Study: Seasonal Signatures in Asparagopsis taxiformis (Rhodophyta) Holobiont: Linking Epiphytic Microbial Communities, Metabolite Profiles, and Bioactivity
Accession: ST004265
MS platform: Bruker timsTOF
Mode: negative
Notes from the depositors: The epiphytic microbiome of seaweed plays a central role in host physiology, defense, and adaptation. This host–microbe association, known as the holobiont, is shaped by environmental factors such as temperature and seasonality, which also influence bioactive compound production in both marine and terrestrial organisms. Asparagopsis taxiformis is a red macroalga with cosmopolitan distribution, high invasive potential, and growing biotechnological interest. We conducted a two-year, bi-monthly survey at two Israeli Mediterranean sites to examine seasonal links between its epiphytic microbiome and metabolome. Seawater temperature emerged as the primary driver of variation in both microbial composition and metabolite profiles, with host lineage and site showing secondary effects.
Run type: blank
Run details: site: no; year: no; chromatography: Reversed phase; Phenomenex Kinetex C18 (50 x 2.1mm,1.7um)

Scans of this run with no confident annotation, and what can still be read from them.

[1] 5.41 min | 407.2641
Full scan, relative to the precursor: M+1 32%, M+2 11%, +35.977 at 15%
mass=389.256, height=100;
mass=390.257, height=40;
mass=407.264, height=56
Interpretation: Tentative composition C20H39O8-. A better scan would help confirm this. Estimated probability 0.80.
Peak formulas, by exact mass: 389.256 C20H37O7- (loss of H2O); 407.264 C20H39O8- (precursor)

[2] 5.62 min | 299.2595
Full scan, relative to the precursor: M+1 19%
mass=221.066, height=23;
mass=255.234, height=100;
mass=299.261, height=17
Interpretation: Composition C18H35O3-; not identified further. A better scan would help confirm this.

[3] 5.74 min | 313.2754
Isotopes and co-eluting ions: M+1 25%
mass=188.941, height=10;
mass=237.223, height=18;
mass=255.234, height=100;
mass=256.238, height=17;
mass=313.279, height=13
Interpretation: Tentatively the lipid FA 19:0;O (C19H38O3, [M-H]-). Estimated probability 0.50.
Peak formulas, by exact mass: 237.223 C16H29O- (loss of C3H8O2); 255.234 C16H31O2- (loss of C3H6O); 313.279 C19H37O3- (precursor)

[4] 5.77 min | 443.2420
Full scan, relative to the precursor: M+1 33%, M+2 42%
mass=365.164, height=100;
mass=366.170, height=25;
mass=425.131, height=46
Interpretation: Tentative composition C20H40ClO8-. This ion alone may not settle the call. Some main peaks are unassigned, so the spectrum may be mixed.

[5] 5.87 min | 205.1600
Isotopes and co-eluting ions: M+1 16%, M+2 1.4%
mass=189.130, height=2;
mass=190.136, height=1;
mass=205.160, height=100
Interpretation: Composition C14H21O-; not identified further. A better scan would help confirm this.

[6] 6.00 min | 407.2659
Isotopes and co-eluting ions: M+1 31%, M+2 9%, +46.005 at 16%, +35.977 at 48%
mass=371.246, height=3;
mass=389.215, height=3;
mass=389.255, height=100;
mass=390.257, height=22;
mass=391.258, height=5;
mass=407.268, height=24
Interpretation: Tentative composition C20H39O8-. A better scan would help confirm this. Estimated probability 0.79.
Peak formulas, by exact mass: 389.255 C20H37O7- (loss of H2O); 407.268 C20H39O8- (precursor)

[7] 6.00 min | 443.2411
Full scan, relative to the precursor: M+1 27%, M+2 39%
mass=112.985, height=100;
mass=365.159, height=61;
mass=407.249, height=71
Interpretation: Tentative composition C20H40ClO8-. This ion alone may not settle the call. Some main peaks are unassigned, so the spectrum may be mixed.

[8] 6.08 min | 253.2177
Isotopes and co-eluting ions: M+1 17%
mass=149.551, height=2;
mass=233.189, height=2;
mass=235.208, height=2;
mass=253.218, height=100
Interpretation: Likely formula C16H30O2 ([M-H]-, ion C16H29O2-).

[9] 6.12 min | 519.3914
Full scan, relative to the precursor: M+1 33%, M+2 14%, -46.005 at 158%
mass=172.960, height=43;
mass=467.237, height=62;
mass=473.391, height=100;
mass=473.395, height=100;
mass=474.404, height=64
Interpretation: Tentative composition C28H55O8-. A better scan would help confirm this. Some main peaks are unassigned, so the spectrum may be mixed.

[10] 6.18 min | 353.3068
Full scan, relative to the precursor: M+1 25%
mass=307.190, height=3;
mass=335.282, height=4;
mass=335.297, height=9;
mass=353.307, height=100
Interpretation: Likely formula C22H42O3 ([M-H]-, ion C22H41O3-). Estimated probability 0.70.
Peak formulas, by exact mass: 335.297 C22H39O2- (loss of H2O); 353.307 C22H41O3- (precursor)

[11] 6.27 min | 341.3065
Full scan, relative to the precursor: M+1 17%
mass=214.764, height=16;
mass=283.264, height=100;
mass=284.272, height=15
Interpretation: Likely formula C21H42O3 ([M-H]-, ion C21H41O3-). Likely class: Fatty Acyls. Estimated probability 0.90.
Structure candidates for C21H42O3 [M-H]-, most likely first: Propylene glycol monostearate, CCCCCCCCCCCCCCCCCC(=O)OCC(C)O 0.37; something else 0.63
Peak formulas, by exact mass: 283.264 C18H35O2- (loss of C3H6O)

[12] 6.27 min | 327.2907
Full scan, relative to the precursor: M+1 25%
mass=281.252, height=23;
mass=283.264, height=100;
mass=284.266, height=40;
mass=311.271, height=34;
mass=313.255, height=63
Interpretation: Likely formula C20H40O3 ([M-H]-, ion C20H39O3-). Some main peaks are unassigned, so the spectrum may be mixed.

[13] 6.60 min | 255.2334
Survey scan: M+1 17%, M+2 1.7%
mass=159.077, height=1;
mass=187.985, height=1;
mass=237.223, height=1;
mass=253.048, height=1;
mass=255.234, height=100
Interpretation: Composition C16H31O2-; not identified further.

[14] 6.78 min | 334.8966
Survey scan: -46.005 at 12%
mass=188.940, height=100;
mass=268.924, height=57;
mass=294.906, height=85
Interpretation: Likely inorganic or metal-containing ion. Estimated probability 0.80.

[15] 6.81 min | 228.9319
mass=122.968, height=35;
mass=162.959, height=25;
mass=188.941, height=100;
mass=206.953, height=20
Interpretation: Likely inorganic or metal-containing ion. A better scan would help confirm this. Estimated probability 0.78.

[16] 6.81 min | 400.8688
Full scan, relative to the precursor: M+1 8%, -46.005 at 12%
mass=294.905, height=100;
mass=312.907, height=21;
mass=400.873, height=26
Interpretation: Likely inorganic or metal-containing ion. A better scan would help confirm this. Estimated probability 0.78.

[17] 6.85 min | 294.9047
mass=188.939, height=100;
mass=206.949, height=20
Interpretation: Likely inorganic or metal-containing ion. Estimated probability 0.80.

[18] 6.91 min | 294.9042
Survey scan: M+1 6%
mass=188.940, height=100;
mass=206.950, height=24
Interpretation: Likely inorganic or metal-containing ion. Estimated probability 0.80.

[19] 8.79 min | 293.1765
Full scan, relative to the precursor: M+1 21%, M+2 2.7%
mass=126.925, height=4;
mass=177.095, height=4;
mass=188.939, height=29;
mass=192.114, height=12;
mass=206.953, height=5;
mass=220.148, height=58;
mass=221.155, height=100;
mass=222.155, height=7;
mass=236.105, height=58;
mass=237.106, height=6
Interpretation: [M-H]- of C17H26O4; a weak lead is CC(C)(C)C1=CC(O)(CCC(=O)O)C=C(C(C)(C)C)C1=O or something close to it. Estimated probability 0.51.
Structure candidates for C17H26O4 [M-H]-, most likely first: CC(C)(C)C1=CC(O)(CCC(=O)O)C=C(C(C)(C)C)C1=O 0.33; 2-(3,5-ditert-butyl-4-hydroxyphenoxy)propanoic acid, CC(Oc1cc(C(C)(C)C)c(O)c(C(C)(C)C)c1)C(=O)O 0.10; something else 0.57
Peak formulas, by exact mass: 220.148 C14H20O2-•; 221.155 C14H21O2- (loss of C3H4O2)
